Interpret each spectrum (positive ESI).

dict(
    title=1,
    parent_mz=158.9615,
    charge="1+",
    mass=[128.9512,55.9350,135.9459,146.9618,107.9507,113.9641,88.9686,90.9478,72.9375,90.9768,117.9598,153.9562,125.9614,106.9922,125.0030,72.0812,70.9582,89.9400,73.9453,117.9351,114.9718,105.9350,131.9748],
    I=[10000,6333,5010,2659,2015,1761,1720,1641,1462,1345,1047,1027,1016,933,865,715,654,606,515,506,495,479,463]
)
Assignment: Likely inorganic or metal-containing ion. Confidence 0.80. RT 292 s.

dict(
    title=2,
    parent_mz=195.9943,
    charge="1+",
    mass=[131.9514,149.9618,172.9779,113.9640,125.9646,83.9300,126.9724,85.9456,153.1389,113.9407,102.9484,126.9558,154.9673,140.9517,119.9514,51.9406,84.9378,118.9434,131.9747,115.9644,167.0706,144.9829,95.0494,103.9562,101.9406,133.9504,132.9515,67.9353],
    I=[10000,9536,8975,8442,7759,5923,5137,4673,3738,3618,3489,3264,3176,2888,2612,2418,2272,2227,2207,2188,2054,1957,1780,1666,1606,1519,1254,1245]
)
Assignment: Likely inorganic or metal-containing ion. Confidence 0.80. RT 296 s.

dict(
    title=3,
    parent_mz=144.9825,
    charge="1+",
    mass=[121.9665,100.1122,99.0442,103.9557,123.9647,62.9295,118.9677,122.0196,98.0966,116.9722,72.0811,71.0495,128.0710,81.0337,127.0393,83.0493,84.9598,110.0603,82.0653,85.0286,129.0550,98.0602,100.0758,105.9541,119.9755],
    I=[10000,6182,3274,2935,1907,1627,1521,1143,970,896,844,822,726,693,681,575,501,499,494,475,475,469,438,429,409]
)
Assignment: Likely inorganic or metal-containing ion. This scan alone may not settle the call. Confidence 0.78. RT 289 s.

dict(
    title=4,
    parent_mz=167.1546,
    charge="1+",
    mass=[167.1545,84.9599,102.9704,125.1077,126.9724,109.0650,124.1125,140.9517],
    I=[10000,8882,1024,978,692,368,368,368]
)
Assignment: Ion formula probably C10H19N2+. This spectrum alone may not be enough to confirm it. RT 292 s.

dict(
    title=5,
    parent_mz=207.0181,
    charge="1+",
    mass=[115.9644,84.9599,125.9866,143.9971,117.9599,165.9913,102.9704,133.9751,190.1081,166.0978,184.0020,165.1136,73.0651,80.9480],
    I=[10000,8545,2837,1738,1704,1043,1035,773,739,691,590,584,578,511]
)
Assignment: Likely inorganic or metal-containing ion. Confidence 0.80. RT 294 s.

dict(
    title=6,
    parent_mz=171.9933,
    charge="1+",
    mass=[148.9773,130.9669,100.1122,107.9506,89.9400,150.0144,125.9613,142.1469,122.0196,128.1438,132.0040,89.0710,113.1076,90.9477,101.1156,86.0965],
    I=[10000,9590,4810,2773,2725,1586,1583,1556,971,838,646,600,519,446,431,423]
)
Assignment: Likely inorganic or metal-containing ion. Confidence 0.80. RT 297 s.

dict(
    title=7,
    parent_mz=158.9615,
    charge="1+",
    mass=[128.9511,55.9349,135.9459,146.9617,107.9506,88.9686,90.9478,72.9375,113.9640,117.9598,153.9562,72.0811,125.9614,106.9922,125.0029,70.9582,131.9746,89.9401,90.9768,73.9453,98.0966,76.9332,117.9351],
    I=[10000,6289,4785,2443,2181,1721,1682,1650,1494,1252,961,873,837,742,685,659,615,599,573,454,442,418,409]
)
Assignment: Likely inorganic or metal-containing ion. Confidence 0.80. RT 303 s.

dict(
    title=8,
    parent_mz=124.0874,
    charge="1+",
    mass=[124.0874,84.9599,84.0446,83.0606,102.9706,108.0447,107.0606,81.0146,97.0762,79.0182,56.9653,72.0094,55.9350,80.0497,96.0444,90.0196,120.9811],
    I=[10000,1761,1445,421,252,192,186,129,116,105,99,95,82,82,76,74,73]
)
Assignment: Ion formula probably C6H10N3+. This spectrum alone may not be enough to confirm it. RT 296 s.

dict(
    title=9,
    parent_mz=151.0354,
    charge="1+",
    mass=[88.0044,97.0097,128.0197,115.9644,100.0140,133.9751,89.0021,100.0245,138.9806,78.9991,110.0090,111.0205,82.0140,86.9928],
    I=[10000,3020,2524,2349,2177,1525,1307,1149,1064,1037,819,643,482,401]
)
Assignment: Likely magnesium adduct ion: MgC5H7N2O2+. This scan alone may not settle the call. Confidence 0.77. RT 294 s.

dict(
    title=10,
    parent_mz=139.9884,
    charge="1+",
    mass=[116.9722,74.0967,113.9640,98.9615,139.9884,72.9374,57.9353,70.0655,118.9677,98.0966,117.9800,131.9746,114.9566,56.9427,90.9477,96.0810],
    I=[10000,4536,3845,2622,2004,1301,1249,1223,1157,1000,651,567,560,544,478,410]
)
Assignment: Likely inorganic or metal-containing ion. Confidence 0.80. RT 301 s.

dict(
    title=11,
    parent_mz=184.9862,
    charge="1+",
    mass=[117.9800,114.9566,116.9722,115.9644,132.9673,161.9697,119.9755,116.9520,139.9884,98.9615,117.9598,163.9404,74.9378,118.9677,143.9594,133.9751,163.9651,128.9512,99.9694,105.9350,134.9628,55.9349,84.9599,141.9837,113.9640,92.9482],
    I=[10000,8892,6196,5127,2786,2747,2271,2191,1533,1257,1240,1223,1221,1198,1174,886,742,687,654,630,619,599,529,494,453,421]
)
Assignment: Likely inorganic or metal-containing ion. Confidence 0.80. RT 292 s.

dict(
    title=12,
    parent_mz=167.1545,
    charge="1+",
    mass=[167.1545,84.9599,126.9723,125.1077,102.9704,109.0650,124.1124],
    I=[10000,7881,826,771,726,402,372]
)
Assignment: Ion formula probably C10H19N2+. This spectrum alone may not be enough to confirm it. RT 306 s.

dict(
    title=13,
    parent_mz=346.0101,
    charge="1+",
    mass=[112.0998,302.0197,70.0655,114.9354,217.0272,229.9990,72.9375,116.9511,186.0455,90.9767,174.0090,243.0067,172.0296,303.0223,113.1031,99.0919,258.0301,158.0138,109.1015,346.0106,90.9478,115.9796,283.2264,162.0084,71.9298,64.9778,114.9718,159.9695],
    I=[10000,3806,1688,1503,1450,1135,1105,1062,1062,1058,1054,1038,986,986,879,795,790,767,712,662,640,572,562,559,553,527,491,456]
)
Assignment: Likely iron adduct ion: FeC10H14N2O8+. Confidence 0.71. RT 302 s.

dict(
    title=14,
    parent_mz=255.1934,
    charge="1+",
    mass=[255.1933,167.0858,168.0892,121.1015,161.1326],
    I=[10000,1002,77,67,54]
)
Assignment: Composition C13H28NaO3+; not identified further. This ion alone may not settle the call. RT 300 s.

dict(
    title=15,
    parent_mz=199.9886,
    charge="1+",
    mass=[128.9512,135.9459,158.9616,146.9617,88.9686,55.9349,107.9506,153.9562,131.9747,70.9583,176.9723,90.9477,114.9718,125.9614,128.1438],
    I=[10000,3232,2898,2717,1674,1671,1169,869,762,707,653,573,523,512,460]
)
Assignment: Likely inorganic or metal-containing ion. Confidence 0.80. RT 302 s.

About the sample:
Sample origin: Homo sapiens
Instrument: Q Exactive
Study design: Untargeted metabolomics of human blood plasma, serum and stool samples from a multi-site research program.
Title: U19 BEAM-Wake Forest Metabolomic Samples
Keywords: Serum, Plasma, Fecal
Accession: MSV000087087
